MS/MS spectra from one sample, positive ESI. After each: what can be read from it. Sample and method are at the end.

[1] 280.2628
S, over 20%: 95.085 [C7H11+]	245.226 [C18H29+ (loss of H2O + NH3)]	263.236 [C18H31O+ (loss of NH3)]	280.263 [C18H34NO+ precursor]
M, 5 to 20%: 97.101 [C7H13+]	109.101 [C8H13+]	114.091 [C6H12NO+]	121.101 [C9H13+]	123.117 [C9H15+]	128.107 [C7H14NO+]	133.101 [C10H13+]	135.117 [C10H15+]	137.132 [C10H17+]	147.116 [C11H15+]	149.132 [C11H17+]	151.148 [C11H19+]	161.132	163.148 [C12H19+]	165.163 [C12H21+]	175.148	179.179 [C13H23+]	189.163
Which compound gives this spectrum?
Probably FA 18:2 amide, C18H33NO, as [M+H]+. Retention time: 14 s.

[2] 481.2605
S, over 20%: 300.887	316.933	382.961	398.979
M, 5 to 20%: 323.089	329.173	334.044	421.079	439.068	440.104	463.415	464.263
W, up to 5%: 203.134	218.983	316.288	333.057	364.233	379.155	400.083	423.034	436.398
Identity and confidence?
Best ion formula, uncertain: C20H42NaO11+. Another ion of the same compound would help confirm this. Retention time: 202 s.

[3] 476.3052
S, over 20%: 133.086 [C6H13O3+ (piece *CCOCCOCCO)]	177.112 [C8H17O4+ (piece *CCOCCOCCOCCO)]
M, 5 to 20%: 459.279 [C20H43O11+ (loss of NH3)]
W, up to 5%: 131.070	221.138
Identity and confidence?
Likely decaethylene glycol, OCCOCCOCCOCCOCCOCCOCCOCCOCCOCCO (C20H42O11, [M+NH4]+). Retention time: 232 s.
Structure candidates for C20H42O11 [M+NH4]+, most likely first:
  decaethylene glycol, OCCOCCOCCOCCOCCOCCOCCOCCOCCOCCO, p=0.86
  other, p=0.14

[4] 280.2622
S, over 20%: 95.085 [C7H11+]	109.101 [C8H13+]	245.226 [C18H29+ (loss of H2O + NH3)]	263.236 [C18H31O+ (loss of NH3)]
M, 5 to 20%: 97.101 [C7H13+]	114.091 [C6H12NO+]	121.101 [C9H13+]	123.117 [C9H15+]	128.107 [C7H14NO+]	133.101 [C10H13+]	135.117 [C10H15+]	137.132 [C10H17+]	142.122 [C8H16NO+]	147.116 [C11H15+]	149.132 [C11H17+]	151.148 [C11H19+]	156.138 [C9H18NO+]	161.132	163.148 [C12H19+]	165.163 [C12H21+]	175.148	179.179 [C13H23+]
Best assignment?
Probably FA 18:2 amide, C18H33NO, as [M+H]+. Retention time: 283 s.

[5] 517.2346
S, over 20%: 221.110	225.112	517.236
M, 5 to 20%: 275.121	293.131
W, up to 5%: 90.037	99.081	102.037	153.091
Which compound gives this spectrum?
Tentative formulas, best first: C27H37N2O6S+ (score 0.51, explains 100%). Assuming C27H37N2O6S+: assigned ions: 293.131 C15H21N2O2S+, 275.121 C15H19N2OS+, 225.112 C12H17O4+, 221.110 C12H17N2S+, 102.037 C4H8NS+, 99.081 C6H11O+. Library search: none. Retention time: 431 s.

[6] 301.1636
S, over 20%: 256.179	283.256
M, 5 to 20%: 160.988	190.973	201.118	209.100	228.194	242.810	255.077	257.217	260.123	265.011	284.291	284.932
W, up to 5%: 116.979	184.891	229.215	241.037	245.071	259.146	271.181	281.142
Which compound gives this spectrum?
Best ion formula, uncertain: C15H25O6+. Another ion of the same compound would help confirm this. Much of the strong signal is not assigned to this ion. Retention time: 441 s.

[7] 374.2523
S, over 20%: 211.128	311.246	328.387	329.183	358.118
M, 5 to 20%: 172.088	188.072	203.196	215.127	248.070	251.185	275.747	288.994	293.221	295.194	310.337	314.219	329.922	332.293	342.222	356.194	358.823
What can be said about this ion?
Best ion formula, uncertain: C19H36NO6+. Retention time: 458 s.

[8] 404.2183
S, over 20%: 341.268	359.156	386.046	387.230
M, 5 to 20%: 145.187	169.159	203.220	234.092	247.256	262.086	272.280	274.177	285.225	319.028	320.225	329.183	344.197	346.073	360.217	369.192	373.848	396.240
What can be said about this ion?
Mass differences fit C2H4O2 to 344.197. By mass alone: 169.159 C11H21O+. No confident formula. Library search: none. Retention time: 548 s.

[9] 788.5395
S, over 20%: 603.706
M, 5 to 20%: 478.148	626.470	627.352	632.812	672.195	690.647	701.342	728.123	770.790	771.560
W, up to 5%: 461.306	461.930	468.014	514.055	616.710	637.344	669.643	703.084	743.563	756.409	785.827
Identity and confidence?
Best ion formula, uncertain: C42H79NO10P+. Much of the strong signal is not assigned to this ion. Retention time: 635 s.

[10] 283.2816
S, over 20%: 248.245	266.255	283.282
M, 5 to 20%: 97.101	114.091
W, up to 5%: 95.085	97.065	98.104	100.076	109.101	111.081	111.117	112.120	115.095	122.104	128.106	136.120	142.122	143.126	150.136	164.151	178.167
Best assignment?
Composition C18H36NO+; not identified further. What was isolated is the M+1 isotope of that ion. Retention time: 832 s.

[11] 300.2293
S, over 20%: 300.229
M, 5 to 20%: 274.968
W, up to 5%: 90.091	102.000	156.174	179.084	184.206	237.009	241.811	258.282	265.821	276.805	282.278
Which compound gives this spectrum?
Best ion formula, uncertain: C18H31NNaO+. Another ion of the same compound would help confirm this. Retention time: 1233 s.

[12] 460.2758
S, over 20%: 417.237 [C19H39NaO6P+ (loss of C2H5N)]
M, 5 to 20%: 176.992 [C3H7NaO5P+]	460.279 [C21H44NNaO6P+ precursor]
W, up to 5%: 145.997	399.227 [C19H37NaO5P+ (loss of C2H7NO)]
What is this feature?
A weak lead: LPE O-16:1, C21H44NO6P, [M+Na]+. Retention time: 1265 s.

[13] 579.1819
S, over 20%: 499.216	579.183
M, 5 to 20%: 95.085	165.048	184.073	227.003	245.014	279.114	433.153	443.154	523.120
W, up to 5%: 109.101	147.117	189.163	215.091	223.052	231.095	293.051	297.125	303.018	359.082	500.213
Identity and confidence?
Mass differences fit C4H8 to 523.120, HPO3 to 499.216. By mass alone: 147.117 C11H15+, 109.101 C8H13+, 95.085 C7H11+. No confident formula. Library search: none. Retention time: 1317 s.

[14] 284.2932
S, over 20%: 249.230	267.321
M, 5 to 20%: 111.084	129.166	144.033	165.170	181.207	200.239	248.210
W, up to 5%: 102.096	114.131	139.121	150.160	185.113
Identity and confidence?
Best ion formula, uncertain: C18H38NO+. Retention time: 1406 s.

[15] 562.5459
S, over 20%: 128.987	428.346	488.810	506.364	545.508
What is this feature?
Reads as inorganic or metal-containing ion. Retention time: 1456 s.

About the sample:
Organism or sample type: Mus musculus
Acquired on: LTQ Orbitrap Velos
Preparation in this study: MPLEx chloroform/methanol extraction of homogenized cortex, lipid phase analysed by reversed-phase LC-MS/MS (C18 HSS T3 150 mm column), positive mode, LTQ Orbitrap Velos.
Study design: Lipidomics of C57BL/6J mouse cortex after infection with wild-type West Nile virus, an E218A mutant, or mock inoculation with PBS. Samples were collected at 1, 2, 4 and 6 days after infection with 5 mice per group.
Sample metadata: method: LC-MS/MS lipidomics, positive mode, C18 150 mm; time: 2 days; strain: C57BL/6J; material: brain cortex; extract: MPLEx chloroform/methanol, lipid phase; treatment: West Nile virus E218A mutant
Project: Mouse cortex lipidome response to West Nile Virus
